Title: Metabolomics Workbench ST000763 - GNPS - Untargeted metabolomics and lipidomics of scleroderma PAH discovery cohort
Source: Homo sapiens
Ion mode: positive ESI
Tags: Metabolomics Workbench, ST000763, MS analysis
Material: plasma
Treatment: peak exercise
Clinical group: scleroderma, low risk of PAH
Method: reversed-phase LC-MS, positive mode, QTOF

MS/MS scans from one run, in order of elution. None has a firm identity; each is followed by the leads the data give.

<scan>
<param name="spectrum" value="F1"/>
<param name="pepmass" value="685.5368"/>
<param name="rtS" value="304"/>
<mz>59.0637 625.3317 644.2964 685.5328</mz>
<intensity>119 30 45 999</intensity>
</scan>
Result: Tentative composition C38H73N2O8+. This ion alone may not settle the call.

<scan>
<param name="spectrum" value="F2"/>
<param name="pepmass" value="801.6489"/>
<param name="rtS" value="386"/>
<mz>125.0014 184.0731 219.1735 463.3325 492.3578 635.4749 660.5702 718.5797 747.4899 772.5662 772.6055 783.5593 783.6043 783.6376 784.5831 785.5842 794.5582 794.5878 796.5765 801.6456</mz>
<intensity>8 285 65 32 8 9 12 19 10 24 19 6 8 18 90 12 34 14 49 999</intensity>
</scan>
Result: A weak lead: SM 40:2;O3, C45H89N2O7P, [M+H]+. Confidence 0.53.
Fragment ions: 184.0731 C5H15NO4P+ | 219.1735 C15H23O+ | 660.5702 C38H79NO5P+ (loss of C7H11NO2) | 783.6376 C45H88N2O6P+ (loss of H2O) | 801.6456 C45H90N2O7P+ (precursor)

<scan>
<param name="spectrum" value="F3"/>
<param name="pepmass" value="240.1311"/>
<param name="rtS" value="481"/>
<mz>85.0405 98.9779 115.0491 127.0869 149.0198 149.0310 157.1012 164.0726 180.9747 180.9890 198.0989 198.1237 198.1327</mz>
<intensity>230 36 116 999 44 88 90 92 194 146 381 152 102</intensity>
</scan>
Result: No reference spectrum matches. Formula: undetermined. Low-mass fragments fit 127.0869 C6H11N2O+, 85.0405 C3H5N2O+.

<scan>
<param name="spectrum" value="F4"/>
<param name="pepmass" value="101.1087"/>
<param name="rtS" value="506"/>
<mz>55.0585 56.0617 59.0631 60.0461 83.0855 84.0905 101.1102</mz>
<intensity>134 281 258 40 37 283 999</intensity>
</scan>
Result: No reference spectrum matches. Formula: undetermined. Neutral losses: C3H6 to 59.0631.

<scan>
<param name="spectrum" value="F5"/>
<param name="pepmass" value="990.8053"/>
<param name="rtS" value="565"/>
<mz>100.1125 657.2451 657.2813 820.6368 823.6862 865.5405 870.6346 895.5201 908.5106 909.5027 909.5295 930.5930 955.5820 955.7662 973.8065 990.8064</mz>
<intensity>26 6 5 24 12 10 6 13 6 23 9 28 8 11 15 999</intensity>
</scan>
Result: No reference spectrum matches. Formula: undetermined. Neutral losses: H2O + NH3 to 955.7662. Low-mass fragments fit 100.1125 C6H14N+.

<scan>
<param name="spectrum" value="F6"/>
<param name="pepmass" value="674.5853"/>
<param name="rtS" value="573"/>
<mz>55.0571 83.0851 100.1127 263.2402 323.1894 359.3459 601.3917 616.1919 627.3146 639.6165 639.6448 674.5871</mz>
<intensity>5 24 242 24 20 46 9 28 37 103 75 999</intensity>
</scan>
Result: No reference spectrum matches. Formula: undetermined. Low-mass fragments fit 100.1127 C6H14N+, 83.0851 C6H11+.

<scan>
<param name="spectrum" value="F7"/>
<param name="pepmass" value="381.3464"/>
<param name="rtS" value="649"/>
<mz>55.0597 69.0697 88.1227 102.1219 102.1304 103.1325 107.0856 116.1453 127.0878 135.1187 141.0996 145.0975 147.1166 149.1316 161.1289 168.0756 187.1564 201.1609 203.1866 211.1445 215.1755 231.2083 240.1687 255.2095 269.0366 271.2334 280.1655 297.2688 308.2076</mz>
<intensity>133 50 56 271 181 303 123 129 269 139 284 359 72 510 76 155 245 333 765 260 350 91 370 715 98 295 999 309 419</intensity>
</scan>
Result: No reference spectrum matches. Formula: undetermined. Low-mass fragments fit 149.1316 C11H17+, 147.1166 C11H15+, 107.0856 C8H11+.

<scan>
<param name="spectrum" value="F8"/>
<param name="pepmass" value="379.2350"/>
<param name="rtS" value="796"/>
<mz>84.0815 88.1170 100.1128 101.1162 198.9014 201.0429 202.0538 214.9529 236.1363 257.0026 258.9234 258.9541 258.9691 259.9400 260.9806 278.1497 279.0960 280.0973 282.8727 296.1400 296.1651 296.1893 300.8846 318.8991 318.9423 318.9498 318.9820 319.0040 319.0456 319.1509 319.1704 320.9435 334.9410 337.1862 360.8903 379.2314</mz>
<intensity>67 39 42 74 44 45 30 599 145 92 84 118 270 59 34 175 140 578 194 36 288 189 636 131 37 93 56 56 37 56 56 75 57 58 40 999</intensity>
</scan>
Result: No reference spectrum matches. Formula: undetermined. Low-mass fragments fit 100.1128 C6H14N+, 84.0815 C5H10N+.

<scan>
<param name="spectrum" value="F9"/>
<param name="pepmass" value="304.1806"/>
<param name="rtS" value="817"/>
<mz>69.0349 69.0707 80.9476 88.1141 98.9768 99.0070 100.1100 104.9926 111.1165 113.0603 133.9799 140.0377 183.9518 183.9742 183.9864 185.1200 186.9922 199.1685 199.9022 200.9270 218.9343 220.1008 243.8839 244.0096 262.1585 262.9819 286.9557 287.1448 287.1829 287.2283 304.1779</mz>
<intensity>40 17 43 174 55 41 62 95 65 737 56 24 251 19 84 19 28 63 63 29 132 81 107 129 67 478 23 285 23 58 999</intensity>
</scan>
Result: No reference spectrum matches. Formula: undetermined. Low-mass fragments fit 113.0603 C6H9O2+, 111.1165 C8H15+, 99.0070 C4H3O3+.

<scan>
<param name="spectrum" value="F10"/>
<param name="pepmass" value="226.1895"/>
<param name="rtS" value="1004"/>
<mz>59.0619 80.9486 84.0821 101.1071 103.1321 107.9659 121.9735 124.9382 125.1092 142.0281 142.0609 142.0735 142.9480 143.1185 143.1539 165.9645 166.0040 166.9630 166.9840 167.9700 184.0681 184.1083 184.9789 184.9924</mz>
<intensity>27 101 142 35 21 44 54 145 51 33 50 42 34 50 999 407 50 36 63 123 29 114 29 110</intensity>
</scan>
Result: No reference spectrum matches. Formula: undetermined. Low-mass fragments fit 143.1539 C8H19N2+.
